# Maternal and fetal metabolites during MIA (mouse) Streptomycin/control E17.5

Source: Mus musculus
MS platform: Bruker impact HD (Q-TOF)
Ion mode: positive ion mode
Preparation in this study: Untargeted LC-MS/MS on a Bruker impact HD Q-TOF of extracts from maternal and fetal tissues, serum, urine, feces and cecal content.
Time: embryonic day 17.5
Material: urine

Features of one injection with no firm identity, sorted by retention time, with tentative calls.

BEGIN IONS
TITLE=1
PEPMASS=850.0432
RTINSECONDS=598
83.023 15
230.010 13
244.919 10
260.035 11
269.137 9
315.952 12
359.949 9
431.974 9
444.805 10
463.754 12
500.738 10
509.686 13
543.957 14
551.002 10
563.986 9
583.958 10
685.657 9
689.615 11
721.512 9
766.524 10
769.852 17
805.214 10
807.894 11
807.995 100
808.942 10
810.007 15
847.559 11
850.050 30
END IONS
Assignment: Mass differences fit C3H6 to 807.995. No formula scored well. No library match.

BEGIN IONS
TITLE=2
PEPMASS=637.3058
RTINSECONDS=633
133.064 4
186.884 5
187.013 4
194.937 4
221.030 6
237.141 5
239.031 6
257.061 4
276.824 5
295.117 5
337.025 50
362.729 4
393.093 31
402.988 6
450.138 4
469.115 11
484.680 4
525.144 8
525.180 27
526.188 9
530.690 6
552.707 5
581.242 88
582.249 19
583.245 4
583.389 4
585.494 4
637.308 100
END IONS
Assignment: Mass differences fit C4H8 to 581.242. Ion formula probably C33H51O8P2+.
Chance of each structure for C33H50O8P2 [M+H]+: CC(C)(C)c1ccc(OP2(=O)OCC3(CO2)COP(=O)(Oc2ccc(C(C)(C)C)cc2C(C)(C)C)OC3)c(C(C)(C)C)c1 (0.29); other (0.71)

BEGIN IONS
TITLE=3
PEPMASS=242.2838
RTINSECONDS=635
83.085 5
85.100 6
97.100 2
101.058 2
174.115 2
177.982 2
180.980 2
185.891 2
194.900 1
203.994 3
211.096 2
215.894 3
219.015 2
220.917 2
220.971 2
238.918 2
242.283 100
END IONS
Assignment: Fragment formulas: 85.100 C6H13+, 83.085 C6H11+. The ion is C16H36N+.

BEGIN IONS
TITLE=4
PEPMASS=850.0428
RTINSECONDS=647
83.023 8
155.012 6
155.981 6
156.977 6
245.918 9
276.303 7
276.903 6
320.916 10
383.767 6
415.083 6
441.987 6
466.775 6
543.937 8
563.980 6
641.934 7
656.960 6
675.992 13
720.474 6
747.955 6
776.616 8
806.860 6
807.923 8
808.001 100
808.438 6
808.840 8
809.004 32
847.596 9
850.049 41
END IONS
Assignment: Mass differences fit C3H6 to 808.001. No formula scored well. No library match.

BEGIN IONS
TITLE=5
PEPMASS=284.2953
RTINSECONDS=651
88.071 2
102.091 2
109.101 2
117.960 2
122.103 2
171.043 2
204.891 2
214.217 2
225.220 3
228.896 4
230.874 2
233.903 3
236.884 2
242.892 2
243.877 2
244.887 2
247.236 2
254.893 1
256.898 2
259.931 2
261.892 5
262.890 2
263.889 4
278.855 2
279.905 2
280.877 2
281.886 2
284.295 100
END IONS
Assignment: Ion formula probably C18H38NO+.

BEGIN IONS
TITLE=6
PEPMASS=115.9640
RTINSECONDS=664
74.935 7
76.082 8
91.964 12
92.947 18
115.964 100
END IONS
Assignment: Reads as inorganic or metal-containing ion. A better scan would help confirm this.

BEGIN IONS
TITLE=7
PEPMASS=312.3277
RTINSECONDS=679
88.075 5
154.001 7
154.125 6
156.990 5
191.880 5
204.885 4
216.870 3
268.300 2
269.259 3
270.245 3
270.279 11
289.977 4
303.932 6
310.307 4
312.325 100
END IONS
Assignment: Mass differences fit C3H6 to 270.279. The ion is C20H42NO+. A better scan would help confirm this.

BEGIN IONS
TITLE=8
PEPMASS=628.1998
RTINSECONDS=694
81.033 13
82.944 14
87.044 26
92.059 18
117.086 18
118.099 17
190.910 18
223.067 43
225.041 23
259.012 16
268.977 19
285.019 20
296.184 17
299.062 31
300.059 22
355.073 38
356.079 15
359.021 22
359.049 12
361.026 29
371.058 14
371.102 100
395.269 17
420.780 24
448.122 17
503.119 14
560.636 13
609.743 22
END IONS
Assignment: Reads as siloxane background ion. A better scan would help confirm this.

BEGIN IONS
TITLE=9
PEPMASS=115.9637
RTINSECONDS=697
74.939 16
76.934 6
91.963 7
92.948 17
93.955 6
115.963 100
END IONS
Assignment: Reads as inorganic or metal-containing ion. A better scan would help confirm this.

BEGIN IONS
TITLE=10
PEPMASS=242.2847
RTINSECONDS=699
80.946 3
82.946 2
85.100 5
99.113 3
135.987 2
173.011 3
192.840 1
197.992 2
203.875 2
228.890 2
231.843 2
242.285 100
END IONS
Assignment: The ion is C16H36N+.

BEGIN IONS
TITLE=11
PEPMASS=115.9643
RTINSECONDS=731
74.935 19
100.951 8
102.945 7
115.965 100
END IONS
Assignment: Reads as inorganic or metal-containing ion. A better scan would help confirm this.

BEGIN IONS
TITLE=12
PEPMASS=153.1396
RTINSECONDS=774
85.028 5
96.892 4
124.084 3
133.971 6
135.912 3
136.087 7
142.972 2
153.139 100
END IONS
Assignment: Ion formula probably C9H17N2+. A better scan would help confirm this.

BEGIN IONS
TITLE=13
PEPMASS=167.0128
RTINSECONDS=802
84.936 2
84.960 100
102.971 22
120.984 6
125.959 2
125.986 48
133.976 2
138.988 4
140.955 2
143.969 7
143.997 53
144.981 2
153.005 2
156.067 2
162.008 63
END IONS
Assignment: Reads as inorganic or metal-containing ion.

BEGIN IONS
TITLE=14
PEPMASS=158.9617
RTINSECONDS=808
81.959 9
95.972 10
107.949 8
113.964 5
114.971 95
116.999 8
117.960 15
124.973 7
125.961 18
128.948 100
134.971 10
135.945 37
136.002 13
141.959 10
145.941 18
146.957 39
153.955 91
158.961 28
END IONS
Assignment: Reads as inorganic or metal-containing ion.

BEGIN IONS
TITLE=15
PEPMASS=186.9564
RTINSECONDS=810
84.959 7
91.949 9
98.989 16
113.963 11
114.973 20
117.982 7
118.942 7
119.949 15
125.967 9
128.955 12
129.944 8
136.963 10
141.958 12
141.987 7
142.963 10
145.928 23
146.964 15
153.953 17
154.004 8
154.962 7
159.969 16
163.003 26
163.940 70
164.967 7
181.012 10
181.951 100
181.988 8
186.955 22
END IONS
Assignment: Reads as inorganic or metal-containing ion. A better scan would help confirm this.

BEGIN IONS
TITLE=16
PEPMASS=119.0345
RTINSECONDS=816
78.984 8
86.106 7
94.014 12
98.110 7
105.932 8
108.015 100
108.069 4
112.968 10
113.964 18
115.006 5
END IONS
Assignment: Ion formula probably C4H7O4+. A better scan would help confirm this.

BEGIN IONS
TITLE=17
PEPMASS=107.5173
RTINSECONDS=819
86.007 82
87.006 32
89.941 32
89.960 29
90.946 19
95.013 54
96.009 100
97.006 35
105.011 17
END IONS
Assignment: No formula scored well. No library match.

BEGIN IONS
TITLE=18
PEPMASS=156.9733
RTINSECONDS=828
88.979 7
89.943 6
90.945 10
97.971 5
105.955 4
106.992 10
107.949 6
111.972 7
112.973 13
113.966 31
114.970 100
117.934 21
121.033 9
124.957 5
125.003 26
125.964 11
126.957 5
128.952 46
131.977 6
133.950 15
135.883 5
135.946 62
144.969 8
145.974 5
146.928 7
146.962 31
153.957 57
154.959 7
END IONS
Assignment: Reads as inorganic or metal-containing ion.

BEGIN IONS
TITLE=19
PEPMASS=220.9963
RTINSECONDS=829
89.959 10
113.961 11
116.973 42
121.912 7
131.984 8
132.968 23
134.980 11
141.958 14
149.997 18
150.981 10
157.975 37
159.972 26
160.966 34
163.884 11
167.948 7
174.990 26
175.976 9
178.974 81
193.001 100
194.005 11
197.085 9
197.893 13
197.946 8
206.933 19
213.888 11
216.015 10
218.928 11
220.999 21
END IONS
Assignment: Mass differences fit CO to 193.001. Ion formula probably C5H6FN4OS2+. A better scan would help confirm this. Some main peaks are unassigned, so the spectrum may be mixed.
